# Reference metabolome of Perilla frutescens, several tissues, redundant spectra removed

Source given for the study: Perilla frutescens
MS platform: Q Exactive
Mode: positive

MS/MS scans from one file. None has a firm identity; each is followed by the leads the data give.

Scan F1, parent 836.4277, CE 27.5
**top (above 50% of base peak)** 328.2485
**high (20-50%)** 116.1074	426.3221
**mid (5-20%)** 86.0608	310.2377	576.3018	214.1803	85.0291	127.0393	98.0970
Fragments with one fitting formula: 127.0393 C6H7O3+, 116.1074 C6H14NO+, 98.0970 C6H12N+, 86.0608 C4H8NO+.

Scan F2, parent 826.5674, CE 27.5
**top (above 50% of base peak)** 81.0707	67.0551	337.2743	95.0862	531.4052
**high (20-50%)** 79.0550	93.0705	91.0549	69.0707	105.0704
Fragments with one fitting formula: 105.0704 C8H9+, 95.0862 C7H11+, 93.0705 C7H9+, 91.0549 C7H7+. Possible markers: 91.0549 (benzyl or tropylium).

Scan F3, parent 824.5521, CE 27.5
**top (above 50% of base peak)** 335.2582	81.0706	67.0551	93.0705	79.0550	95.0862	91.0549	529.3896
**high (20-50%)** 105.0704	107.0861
Fragments with one fitting formula: 107.0861 C8H11+, 105.0704 C8H9+, 95.0862 C7H11+, 93.0705 C7H9+, 91.0549 C7H7+. Possible markers: 91.0549 (benzyl or tropylium).

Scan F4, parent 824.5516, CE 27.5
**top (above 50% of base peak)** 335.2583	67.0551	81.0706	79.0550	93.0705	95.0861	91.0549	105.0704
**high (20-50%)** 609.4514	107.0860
Fragments with one fitting formula: 107.0860 C8H11+, 105.0704 C8H9+, 95.0861 C7H11+, 93.0705 C7H9+, 91.0549 C7H7+. Possible markers: 91.0549 (benzyl or tropylium).

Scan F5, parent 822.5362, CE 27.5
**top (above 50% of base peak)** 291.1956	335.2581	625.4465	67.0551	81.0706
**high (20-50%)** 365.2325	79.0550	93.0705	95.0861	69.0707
Likely formula C45H72O12 ([M+NH4]+, ion C45H76NO12+).
Peak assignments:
67.0551 = C5H7+
69.0707 = C5H9+
79.0550 = C6H7+
81.0706 = C6H9+
93.0705 = C7H9+
95.0861 = C7H11+
291.1956 = C18H27O3+
335.2581 = C21H35O3+
365.2325 = C21H33O5+
625.4465 = C39H61O6+

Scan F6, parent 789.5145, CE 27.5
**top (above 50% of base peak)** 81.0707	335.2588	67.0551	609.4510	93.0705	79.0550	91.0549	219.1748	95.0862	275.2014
Mass differences fit C6H12O6 to 609.4510. Fragments with one fitting formula: 95.0862 C7H11+, 93.0705 C7H9+, 91.0549 C7H7+. Possible markers: 91.0549 (benzyl or tropylium).

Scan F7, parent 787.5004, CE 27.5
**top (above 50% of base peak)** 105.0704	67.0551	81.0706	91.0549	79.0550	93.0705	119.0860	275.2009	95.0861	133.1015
Fragments with one fitting formula: 133.1015 C10H13+, 119.0860 C9H11+, 105.0704 C8H9+, 95.0861 C7H11+, 93.0705 C7H9+, 91.0549 C7H7+. Possible markers: 91.0549 (benzyl or tropylium).

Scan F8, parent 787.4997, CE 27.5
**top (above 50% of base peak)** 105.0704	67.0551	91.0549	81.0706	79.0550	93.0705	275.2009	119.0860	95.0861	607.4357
Mass differences fit C6H12O6 to 607.4357. Fragments with one fitting formula: 119.0860 C9H11+, 105.0704 C8H9+, 95.0861 C7H11+, 93.0705 C7H9+, 91.0549 C7H7+. Possible markers: 91.0549 (benzyl or tropylium).

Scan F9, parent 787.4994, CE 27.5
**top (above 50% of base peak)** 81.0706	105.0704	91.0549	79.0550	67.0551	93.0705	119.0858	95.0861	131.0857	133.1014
Fragments with one fitting formula: 133.1014 C10H13+, 131.0857 C10H11+, 119.0858 C9H11+, 105.0704 C8H9+, 95.0861 C7H11+, 93.0705 C7H9+, 91.0549 C7H7+. Possible markers: 91.0549 (benzyl or tropylium).

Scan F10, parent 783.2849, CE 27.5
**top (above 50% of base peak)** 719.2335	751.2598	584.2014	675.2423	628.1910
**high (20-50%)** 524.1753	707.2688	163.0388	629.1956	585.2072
Mass differences fit CH4O to 751.2598.

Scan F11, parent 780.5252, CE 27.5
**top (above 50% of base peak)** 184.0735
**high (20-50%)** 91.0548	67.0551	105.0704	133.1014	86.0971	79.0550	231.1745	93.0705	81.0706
Fragments with one fitting formula: 133.1014 C10H13+, 105.0704 C8H9+, 93.0705 C7H9+, 91.0548 C7H7+, 86.0971 C5H12N+. Possible markers: 91.0548 (benzyl or tropylium).

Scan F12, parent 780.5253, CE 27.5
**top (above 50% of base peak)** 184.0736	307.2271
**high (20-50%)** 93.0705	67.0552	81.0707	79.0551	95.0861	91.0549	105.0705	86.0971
Fragments with one fitting formula: 105.0705 C8H9+, 95.0861 C7H11+, 93.0705 C7H9+, 91.0549 C7H7+, 86.0971 C5H12N+. Possible markers: 91.0549 (benzyl or tropylium).

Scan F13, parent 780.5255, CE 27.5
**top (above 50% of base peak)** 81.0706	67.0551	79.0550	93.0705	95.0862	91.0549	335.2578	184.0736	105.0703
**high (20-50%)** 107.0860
Fragments with one fitting formula: 107.0860 C8H11+, 105.0703 C8H9+, 95.0862 C7H11+, 93.0705 C7H9+, 91.0549 C7H7+. Possible markers: 91.0549 (benzyl or tropylium).

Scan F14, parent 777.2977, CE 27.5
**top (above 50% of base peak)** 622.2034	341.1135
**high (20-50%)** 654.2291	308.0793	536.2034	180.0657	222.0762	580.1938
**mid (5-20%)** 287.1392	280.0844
Not annotated.

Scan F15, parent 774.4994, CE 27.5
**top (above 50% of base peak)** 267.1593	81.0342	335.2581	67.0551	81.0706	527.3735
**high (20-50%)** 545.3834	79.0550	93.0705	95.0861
Fragments with one fitting formula: 95.0861 C7H11+, 93.0705 C7H9+.

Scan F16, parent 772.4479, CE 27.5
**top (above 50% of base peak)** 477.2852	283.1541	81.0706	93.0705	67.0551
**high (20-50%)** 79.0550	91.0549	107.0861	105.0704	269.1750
Likely formula C39H62O14 ([M+NH4]+, ion C39H66NO14+).
Peak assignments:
67.0551 = C5H7+
79.0550 = C6H7+
81.0706 = C6H9+
91.0549 = C7H7+
93.0705 = C7H9+
105.0704 = C8H9+
107.0861 = C8H11+
269.1750 = C15H25O4+
283.1541 = C15H23O5+
477.2852 = C27H41O7+

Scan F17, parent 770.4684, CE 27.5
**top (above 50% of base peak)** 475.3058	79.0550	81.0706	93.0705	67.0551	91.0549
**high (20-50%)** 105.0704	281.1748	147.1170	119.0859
Fragments with one fitting formula: 147.1170 C11H15+, 119.0859 C9H11+, 105.0704 C8H9+, 93.0705 C7H9+, 91.0549 C7H7+. Possible markers: 91.0549 (benzyl or tropylium).

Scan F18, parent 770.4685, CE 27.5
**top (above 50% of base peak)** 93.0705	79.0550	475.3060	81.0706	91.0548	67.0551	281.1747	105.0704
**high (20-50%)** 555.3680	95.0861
Fragments with one fitting formula: 105.0704 C8H9+, 95.0861 C7H11+, 93.0705 C7H9+, 91.0548 C7H7+. Possible markers: 91.0548 (benzyl or tropylium).

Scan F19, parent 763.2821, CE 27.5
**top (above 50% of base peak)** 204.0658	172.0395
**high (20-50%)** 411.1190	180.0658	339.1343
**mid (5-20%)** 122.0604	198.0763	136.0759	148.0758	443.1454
Best ion formula, uncertain: C38H43N4O13+.
Structure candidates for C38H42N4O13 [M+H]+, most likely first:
COC(=O)C1C(=O)c2c([nH]c(Cc3[nH]c(C=O)c(C)c3CCOC(=O)CC(=O)O)c2C)C1c1[nH]c(C=C2NC(=O)C(C(O)CO)=C2C)c(C)c1CCC(=O)O 0.19
none of these 0.81
Peak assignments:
122.0604 = C7H8NO+
136.0759 = C8H10NO+
148.0758 = C9H10NO+
172.0395 = C10H6NO2+
180.0658 = C9H10NO3+
198.0763 = C9H12NO4+
204.0658 = C11H10NO3+
339.1343 = C19H19N2O4+
443.1454 = C22H23N2O8+

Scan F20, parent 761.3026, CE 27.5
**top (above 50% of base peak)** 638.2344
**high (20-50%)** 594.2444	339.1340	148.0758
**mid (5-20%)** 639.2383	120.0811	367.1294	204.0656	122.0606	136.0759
Fragments with one fitting formula: 136.0759 C8H10NO+, 122.0606 C7H8NO+, 120.0811 C8H10N+.

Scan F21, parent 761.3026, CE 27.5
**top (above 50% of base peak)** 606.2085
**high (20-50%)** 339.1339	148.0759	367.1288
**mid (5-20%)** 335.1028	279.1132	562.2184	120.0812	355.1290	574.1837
Fragments with one fitting formula: 120.0812 C8H10N+.

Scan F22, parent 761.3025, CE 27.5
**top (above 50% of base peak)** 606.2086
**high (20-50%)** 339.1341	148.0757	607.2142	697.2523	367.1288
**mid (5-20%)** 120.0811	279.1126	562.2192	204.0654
Fragments with one fitting formula: 148.0757 C9H10NO+, 120.0811 C8H10N+.

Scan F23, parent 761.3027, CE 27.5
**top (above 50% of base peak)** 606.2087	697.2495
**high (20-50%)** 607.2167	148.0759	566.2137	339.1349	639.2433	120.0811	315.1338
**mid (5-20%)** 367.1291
Fragments with one fitting formula: 120.0811 C8H10N+. Possible markers: 120.0811 (phenylalanine immonium).

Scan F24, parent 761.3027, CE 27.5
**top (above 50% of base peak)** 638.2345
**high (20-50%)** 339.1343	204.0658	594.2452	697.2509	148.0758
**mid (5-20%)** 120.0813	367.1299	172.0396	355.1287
Fragments with one fitting formula: 148.0758 C9H10NO+, 120.0813 C8H10N+.

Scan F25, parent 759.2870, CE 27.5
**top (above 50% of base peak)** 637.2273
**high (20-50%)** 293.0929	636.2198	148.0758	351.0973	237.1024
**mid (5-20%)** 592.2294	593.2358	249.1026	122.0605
Fragments with one fitting formula: 122.0605 C7H8NO+. Formula candidates: C39H43N4O12+, score 0.15.

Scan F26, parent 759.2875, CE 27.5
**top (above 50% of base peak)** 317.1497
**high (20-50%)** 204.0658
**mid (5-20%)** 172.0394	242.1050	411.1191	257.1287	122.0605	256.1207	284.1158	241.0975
Fragments with one fitting formula: 122.0605 C7H8NO+. Formula candidates: C39H43N4O12+, score 0.25.

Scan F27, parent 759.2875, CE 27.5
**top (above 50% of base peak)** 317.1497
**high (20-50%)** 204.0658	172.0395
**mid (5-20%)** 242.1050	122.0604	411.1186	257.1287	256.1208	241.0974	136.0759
Fragments with one fitting formula: 136.0759 C8H10NO+, 122.0604 C7H8NO+. Formula candidates: C39H43N4O12+, score 0.26.

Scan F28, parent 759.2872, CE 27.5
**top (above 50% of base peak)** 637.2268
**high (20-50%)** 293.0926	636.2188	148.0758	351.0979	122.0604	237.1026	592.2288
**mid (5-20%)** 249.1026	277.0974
Fragments with one fitting formula: 122.0604 C7H8NO+. Formula candidates: C39H43N4O12+, score 0.24.

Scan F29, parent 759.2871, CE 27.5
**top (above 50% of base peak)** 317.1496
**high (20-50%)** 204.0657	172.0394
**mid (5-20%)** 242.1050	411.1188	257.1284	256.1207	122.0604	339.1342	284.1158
Fragments with one fitting formula: 122.0604 C7H8NO+. Formula candidates: C39H43N4O12+, score 0.22.

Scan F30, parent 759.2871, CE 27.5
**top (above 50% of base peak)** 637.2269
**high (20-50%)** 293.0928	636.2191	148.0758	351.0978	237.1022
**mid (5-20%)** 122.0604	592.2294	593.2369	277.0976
Fragments with one fitting formula: 122.0604 C7H8NO+. Formula candidates: C39H43N4O12+, score 0.17.

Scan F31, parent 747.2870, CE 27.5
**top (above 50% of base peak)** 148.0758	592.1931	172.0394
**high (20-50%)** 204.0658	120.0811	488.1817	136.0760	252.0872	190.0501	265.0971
Fragments with one fitting formula: 136.0760 C8H10NO+, 120.0811 C8H10N+. Possible markers: 136.0760 (tyrosine immonium), 120.0811 (phenylalanine immonium).

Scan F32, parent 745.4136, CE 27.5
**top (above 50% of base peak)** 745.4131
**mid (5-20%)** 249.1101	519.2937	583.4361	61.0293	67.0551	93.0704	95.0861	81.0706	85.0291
Likely formula C39H62O12 ([M+Na]+, ion C39H62NaO12+).
Peak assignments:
61.0293 = C2H5O2+
67.0551 = C5H7+
81.0706 = C6H9+
85.0291 = C4H5O2+
93.0704 = C7H9+
95.0861 = C7H11+
249.1101 = C12H18NaO4+
519.2937 = C27H44NaO8+
745.4131 = precursor

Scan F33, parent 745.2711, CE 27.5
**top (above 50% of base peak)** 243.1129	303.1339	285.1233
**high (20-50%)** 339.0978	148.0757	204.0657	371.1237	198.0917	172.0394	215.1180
Likely formula C38H40N4O12 ([M+H]+, ion C38H41N4O12+). Likely class: Tetrapyrroles and derivatives.
Structure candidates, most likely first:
COC(=O)C1C(=O)c2c([nH]c(Cc3[nH]c(C=O)c(C)c3CCOC(=O)CC(=O)O)c2C)C1c1[nH]c(C=C2NC(=O)C(C3CO3)=C2C)c(C)c1CCC(=O)O as [M+H]+ (in silico) 0.18
COC(=O)C1C(=O)c2c([nH]c(Cc3[nH]c(C=O)c(C)c3CCOC(=O)CC(=O)O)c2C)C1c1[nH]c(C=C2NC(=O)C(C(O)CO)=C2C)c(C)c1CCC(=O)O as [M+H-H2O]+ 0.04
none of these 0.78
Peak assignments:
148.0757 = C9H10NO+
172.0394 = C10H6NO2+
198.0917 = C13H12NO+
204.0657 = C11H10NO3+
215.1180 = C13H15N2O+
243.1129 = C14H15N2O2+
285.1233 = C16H17N2O3+
303.1339 = C16H19N2O4+
339.0978 = C18H15N2O5+
371.1237 = C19H19N2O6+

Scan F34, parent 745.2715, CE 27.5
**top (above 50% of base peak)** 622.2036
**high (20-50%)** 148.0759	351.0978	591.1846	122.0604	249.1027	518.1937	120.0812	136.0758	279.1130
Fragments with one fitting formula: 136.0758 C8H10NO+, 122.0604 C7H8NO+, 120.0812 C8H10N+. Possible markers: 136.0758 (tyrosine immonium), 120.0812 (phenylalanine immonium). Formula candidates: C38H41N4O12+, score 0.16.
